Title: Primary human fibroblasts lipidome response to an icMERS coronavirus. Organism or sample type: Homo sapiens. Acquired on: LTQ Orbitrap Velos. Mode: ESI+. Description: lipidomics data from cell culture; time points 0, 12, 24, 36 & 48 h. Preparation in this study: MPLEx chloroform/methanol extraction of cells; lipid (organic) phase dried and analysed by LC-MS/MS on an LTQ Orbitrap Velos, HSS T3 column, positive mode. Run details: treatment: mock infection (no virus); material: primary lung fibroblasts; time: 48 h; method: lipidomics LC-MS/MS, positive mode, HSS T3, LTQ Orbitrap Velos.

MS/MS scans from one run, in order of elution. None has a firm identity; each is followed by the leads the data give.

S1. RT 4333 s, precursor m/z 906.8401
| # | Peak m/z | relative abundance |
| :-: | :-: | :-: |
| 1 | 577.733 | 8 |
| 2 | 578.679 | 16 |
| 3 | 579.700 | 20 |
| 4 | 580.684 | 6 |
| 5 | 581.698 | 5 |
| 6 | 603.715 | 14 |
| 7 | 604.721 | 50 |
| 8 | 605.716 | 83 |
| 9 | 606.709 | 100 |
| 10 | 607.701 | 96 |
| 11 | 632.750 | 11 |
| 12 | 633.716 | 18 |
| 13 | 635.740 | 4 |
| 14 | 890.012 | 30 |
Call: Ion formula probably C57H110NO6+. The selected precursor is its M+2 isotope peak.

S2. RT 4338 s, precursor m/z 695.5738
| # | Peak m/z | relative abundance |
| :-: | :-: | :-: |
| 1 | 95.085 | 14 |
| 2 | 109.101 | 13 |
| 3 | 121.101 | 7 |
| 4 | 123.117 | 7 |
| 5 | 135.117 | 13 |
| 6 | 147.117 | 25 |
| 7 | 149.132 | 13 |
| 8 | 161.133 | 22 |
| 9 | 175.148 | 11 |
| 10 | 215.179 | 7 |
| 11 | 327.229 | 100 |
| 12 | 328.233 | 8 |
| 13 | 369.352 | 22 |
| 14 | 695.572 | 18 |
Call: Likely the lipid CE 20:4 (C47H76O2, [M+Na]+).
Annotated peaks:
95.085 = C7H11+
109.101 = C8H13+
121.101 = C9H13+
123.117 = C9H15+
135.117 = C10H15+
147.117 = C11H15+
149.132 = C11H17+
161.133 = C12H17+
175.148 = C13H19+
215.179 = C16H23+
327.229 = C20H32NaO2+
369.352 = C27H45+
695.572 = precursor

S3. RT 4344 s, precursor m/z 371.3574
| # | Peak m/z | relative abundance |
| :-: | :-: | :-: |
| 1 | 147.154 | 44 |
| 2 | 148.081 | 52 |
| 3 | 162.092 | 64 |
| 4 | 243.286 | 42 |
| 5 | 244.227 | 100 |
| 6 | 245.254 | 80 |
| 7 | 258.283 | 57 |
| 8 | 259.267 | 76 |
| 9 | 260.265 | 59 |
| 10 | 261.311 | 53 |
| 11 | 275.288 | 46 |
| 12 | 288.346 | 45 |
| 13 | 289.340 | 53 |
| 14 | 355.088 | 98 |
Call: No confident match or formula.

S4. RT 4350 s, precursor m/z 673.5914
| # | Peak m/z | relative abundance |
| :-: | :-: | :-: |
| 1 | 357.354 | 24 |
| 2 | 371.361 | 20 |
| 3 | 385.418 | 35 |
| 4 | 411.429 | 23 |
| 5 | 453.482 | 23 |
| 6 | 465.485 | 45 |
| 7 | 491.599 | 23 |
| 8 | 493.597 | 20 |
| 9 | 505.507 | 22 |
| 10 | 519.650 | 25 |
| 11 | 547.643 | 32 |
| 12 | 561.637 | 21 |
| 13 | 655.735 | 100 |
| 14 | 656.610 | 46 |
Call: Ion formula probably C47H77O2+. This ion alone may not settle the call. Much of the strong signal is not assigned to this ion.

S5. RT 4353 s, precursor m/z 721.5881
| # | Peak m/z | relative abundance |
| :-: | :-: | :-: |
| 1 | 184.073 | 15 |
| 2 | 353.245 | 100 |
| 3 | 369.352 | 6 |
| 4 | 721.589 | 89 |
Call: A weak lead: CE 22:5, C49H78O2, [M+Na]+.
Annotated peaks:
353.245 = C22H34NaO2+
369.352 = C27H45+
721.589 = precursor

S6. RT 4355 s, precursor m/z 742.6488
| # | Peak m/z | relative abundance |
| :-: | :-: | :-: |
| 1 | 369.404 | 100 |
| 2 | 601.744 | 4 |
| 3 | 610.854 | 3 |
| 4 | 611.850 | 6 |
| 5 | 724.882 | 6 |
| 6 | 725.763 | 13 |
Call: Ion formula probably C51H84NO2+. A better scan would help confirm this. Much of the strong signal is not assigned to this ion.

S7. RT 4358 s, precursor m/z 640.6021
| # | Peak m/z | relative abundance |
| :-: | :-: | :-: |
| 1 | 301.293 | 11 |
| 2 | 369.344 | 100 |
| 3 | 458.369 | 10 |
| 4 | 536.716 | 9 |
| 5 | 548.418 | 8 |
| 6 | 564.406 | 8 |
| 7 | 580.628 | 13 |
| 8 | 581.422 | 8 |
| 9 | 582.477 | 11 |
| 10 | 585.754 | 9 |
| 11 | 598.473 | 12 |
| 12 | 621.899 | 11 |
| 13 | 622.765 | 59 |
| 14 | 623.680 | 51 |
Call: Ion formula probably C43H78NO2+. Much of the strong signal is not assigned to this ion.

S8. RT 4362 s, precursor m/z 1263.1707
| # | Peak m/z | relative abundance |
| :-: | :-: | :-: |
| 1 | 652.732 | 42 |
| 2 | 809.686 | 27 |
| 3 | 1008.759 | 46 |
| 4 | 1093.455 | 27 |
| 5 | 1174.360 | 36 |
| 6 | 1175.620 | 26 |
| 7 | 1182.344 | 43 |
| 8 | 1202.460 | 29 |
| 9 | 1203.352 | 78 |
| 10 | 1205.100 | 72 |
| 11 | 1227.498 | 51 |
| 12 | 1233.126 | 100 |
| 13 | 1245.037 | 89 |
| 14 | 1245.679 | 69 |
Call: Ion formula probably C86H152NO4+. This ion alone may not settle the call.

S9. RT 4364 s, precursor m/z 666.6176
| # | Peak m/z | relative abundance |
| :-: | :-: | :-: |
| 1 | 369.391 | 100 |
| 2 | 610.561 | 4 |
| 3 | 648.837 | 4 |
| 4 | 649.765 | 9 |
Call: Ion formula C45H80NO2+; adduct and structure open. A better scan would help confirm this. Much of the strong signal is not assigned to this ion.

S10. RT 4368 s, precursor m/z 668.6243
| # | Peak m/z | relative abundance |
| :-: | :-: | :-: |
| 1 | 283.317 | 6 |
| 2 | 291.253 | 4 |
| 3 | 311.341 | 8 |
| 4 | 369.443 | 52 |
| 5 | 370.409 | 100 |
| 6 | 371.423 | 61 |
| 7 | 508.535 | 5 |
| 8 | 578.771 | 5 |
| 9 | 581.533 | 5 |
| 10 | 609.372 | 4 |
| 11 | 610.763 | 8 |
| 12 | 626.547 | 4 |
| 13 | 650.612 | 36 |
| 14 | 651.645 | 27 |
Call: Ion formula probably C45H80NO2+. The selected precursor is its M+2 isotope peak.

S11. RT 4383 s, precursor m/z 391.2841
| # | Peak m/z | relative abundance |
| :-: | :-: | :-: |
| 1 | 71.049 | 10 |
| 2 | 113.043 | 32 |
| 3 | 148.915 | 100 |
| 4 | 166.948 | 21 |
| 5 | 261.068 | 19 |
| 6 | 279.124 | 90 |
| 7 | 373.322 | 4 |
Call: Ion formula probably C24H39O4+. A better scan would help confirm this. Much of the strong signal is not assigned to this ion.

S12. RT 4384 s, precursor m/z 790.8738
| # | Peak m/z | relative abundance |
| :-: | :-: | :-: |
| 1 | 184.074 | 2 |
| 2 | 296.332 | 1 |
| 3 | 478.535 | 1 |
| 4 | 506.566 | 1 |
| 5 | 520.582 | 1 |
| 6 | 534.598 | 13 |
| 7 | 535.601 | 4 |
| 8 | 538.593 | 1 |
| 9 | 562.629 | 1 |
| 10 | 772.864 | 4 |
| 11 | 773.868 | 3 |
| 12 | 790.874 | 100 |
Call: [M+H]+ of C54H111NO; a weak lead is N,N-dioctadecyloctadecan-1-amine oxide, CCCCCCCCCCCCCCCCCC[N+]([O-])(CCCCCCCCCCCCCCCCCC)CCCCCCCCCCCCCCCCCC or something close to it.
Annotated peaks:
296.332 = C20H42N+
478.535 = C33H68N+
506.566 = C35H72N+
520.582 = C36H74N+
534.598 = C37H76N+
538.593 = C36H76NO+
562.629 = C39H80N+
772.864 = C54H110N+ loss of H2O
790.874 = precursor
Chance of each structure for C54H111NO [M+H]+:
N,N-dioctadecyloctadecan-1-amine oxide, CCCCCCCCCCCCCCCCCC[N+]([O-])(CCCCCCCCCCCCCCCCCC)CCCCCCCCCCCCCCCCCC (0.60)
something else (0.40)

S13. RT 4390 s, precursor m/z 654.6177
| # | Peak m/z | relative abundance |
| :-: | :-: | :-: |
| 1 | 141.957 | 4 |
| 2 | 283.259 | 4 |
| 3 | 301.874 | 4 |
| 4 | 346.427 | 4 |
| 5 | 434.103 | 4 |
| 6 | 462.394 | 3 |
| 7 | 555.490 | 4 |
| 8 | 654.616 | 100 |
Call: Ion formula probably C44H80NO2+. A better scan would help confirm this.

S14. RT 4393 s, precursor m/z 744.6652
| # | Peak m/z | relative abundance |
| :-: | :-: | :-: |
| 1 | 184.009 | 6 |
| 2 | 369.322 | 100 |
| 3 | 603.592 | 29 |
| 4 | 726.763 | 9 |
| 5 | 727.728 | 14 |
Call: Ion formula probably C51H86NO2+. A better scan would help confirm this. Much of the strong signal is not assigned to this ion.

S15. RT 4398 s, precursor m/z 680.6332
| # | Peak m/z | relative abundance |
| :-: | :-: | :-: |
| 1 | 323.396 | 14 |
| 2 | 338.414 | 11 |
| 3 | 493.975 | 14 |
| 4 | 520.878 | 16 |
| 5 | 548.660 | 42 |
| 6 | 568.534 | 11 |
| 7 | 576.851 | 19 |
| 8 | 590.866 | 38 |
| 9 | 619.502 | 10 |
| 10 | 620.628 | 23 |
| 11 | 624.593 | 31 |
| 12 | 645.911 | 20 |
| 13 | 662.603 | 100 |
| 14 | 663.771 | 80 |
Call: Ion formula probably C46H82NO2+. A better scan would help confirm this.

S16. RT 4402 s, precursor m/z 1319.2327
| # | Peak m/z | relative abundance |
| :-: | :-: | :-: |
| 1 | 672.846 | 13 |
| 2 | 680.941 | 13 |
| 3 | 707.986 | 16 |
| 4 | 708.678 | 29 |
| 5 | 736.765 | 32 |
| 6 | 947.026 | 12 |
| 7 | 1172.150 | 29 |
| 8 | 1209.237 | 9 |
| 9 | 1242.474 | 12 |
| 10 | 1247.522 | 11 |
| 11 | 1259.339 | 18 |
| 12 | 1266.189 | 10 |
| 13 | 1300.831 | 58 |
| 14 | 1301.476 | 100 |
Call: Ion formula probably C90H160NO4+. This ion alone may not settle the call.

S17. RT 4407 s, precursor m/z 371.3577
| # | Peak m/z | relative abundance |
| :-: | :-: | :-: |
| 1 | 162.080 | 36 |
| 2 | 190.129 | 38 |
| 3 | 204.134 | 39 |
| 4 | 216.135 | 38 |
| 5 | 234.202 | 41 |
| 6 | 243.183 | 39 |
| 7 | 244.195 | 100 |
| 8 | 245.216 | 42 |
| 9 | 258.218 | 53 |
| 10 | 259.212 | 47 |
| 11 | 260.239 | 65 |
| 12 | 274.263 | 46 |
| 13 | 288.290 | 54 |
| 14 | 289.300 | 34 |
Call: No annotation.

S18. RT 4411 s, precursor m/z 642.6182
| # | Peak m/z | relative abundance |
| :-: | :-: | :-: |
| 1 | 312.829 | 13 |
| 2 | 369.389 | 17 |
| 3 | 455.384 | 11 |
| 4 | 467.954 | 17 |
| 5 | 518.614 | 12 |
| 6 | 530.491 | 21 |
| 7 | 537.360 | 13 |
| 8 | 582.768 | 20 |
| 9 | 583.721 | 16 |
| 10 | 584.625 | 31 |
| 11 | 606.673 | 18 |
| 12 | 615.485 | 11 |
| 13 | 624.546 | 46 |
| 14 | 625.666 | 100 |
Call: Ion formula probably C43H80NO2+.

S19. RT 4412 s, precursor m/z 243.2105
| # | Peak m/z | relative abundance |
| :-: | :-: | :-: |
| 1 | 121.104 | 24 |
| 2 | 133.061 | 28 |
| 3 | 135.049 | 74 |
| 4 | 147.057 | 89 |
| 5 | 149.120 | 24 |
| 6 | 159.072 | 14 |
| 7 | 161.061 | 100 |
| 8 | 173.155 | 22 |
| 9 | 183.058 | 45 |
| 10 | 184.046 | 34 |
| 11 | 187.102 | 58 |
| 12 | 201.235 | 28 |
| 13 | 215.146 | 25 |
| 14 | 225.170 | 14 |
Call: Ion formula C18H27+; adduct and structure open. A better scan would help confirm this. Much of the strong signal is not assigned to this ion.

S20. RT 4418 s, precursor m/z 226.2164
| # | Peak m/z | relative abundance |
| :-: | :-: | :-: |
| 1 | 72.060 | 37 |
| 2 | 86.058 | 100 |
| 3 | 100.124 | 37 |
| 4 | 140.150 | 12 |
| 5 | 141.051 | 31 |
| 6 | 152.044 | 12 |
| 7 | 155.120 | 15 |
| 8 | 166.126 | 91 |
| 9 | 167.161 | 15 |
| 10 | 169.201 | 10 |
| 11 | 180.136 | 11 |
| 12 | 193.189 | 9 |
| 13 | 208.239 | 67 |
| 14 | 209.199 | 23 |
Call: Ion formula probably C14H28NO+. A better scan would help confirm this. Much of the strong signal is not assigned to this ion.

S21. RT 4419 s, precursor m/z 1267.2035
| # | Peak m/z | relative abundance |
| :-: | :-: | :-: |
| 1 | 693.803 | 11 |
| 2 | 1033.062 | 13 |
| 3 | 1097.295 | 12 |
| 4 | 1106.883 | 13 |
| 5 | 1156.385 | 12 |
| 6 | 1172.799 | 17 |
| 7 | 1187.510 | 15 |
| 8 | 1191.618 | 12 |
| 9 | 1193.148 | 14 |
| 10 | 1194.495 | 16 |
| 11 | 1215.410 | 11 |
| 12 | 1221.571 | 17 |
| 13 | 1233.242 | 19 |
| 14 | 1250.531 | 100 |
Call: Ion formula probably C86H156NO4+. This ion alone may not settle the call. Much of the strong signal is not assigned to this ion.

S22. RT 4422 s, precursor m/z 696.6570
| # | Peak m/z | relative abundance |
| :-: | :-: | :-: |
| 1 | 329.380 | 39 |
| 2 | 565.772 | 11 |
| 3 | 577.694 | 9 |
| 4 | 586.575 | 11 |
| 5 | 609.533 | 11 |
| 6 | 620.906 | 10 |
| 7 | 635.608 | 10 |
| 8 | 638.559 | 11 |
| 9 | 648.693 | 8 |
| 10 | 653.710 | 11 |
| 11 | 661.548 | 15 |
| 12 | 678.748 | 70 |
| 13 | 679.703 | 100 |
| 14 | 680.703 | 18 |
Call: Likely inorganic or metal-containing ion.

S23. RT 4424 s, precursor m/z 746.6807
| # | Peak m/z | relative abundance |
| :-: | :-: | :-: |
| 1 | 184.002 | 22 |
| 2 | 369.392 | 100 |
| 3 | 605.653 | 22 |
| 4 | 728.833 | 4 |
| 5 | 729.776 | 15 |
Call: Ion formula probably C51H88NO2+. Much of the strong signal is not assigned to this ion.

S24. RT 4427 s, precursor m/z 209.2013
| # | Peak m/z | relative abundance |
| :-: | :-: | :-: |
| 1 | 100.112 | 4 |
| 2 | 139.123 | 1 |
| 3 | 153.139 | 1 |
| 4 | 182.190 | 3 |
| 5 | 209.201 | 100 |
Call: C13H25N2+; most likely C13H24N2 as [M+H]+. No structure assigned.
Annotated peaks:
100.112 = C6H14N+
139.123 = C8H15N2+ loss of C5H10
153.139 = C9H17N2+ loss of C4H8
182.190 = C12H24N+ loss of HCN
209.201 = precursor

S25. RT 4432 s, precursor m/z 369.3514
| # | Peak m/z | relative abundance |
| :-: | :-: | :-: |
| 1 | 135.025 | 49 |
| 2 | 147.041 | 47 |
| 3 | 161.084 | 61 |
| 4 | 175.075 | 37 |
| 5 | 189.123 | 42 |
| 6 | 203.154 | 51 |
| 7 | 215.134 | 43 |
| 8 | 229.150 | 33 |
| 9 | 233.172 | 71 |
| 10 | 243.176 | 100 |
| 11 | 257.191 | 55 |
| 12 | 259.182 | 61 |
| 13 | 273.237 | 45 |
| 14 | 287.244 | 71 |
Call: Ion formula C27H45+; adduct and structure open. A better scan would help confirm this. Much of the strong signal is not assigned to this ion.

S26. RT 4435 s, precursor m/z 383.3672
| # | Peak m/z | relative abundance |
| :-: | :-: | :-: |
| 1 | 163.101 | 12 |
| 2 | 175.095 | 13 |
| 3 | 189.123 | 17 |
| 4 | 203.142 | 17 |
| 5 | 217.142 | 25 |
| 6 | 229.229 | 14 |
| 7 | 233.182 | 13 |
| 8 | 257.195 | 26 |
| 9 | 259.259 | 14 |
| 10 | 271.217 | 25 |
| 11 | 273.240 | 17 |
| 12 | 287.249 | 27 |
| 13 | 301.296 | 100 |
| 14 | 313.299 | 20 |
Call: Ion formula C28H47+; adduct and structure open. A better scan would help confirm this. Much of the strong signal is not assigned to this ion.

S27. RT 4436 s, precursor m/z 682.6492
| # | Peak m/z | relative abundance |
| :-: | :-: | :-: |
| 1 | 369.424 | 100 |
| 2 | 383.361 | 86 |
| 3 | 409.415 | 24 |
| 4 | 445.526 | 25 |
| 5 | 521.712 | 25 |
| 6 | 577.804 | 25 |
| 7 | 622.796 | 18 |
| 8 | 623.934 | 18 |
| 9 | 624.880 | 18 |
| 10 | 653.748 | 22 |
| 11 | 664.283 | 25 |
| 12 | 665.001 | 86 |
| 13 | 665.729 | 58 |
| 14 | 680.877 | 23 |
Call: Ion formula probably C46H84NO2+. A better scan would help confirm this.

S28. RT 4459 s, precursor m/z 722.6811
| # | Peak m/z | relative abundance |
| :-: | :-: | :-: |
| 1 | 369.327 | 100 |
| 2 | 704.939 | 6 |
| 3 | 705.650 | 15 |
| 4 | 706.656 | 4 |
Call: Ion formula probably C49H88NO2+. A better scan would help confirm this. Much of the strong signal is not assigned to this ion.

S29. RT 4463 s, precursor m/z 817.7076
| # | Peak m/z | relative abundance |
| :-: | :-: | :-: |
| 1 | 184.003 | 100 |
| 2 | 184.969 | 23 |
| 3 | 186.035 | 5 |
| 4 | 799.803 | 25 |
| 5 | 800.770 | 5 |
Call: Ion formula probably C47H96N2O6P+. The selected precursor is its M+2 isotope peak.
